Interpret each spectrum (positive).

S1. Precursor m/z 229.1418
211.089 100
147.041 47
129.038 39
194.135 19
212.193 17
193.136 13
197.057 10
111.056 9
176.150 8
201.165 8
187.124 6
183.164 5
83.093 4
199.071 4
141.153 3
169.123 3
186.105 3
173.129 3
Tentative composition C12H21O4+. A better scan would help confirm this. Some main peaks are unassigned, so the spectrum may be mixed. RT = 662 s

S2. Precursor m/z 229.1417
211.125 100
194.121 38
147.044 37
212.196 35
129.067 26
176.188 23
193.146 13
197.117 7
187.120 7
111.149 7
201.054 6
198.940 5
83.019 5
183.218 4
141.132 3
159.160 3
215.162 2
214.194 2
Tentative composition C12H21O4+. A better scan would help confirm this. Some main peaks are unassigned, so the spectrum may be mixed. RT = 663 s

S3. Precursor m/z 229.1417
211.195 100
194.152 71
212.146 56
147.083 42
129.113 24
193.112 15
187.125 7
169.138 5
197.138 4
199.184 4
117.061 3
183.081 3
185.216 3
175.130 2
Tentative composition C12H21O4+. A better scan would help confirm this. Some main peaks are unassigned, so the spectrum may be mixed. RT = 664 s

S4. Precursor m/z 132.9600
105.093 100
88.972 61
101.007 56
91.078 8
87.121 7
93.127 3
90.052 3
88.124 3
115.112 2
Likely inorganic or metal-containing ion. A better scan would help confirm this. Confidence 0.78. RT = 664 s

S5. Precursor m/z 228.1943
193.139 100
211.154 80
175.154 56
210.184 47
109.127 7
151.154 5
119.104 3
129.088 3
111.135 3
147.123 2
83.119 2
Tentative composition C13H26NO2+. A better scan would help confirm this. Some main peaks are unassigned, so the spectrum may be mixed. RT = 665 s

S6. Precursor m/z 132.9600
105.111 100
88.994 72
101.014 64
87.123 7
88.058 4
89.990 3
Likely inorganic or metal-containing ion. A better scan would help confirm this. Confidence 0.78. RT = 666 s

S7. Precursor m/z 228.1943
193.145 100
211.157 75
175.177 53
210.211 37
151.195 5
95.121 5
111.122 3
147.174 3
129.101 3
Tentative composition C13H26NO2+. A better scan would help confirm this. RT = 666 s

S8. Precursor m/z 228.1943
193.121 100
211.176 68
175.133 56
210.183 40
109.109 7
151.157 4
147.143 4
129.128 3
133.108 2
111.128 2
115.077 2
Composition C13H26NO2+; not identified further. A better scan would help confirm this. Some main peaks are unassigned, so the spectrum may be mixed. RT = 667 s

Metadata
Organism or sample type: Homo sapiens
MS platform: LTQ Orbitrap Velos (Thermo Scientific)
Preparation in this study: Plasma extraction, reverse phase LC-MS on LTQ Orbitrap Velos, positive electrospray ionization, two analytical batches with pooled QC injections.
Material: maternal plasma
Study: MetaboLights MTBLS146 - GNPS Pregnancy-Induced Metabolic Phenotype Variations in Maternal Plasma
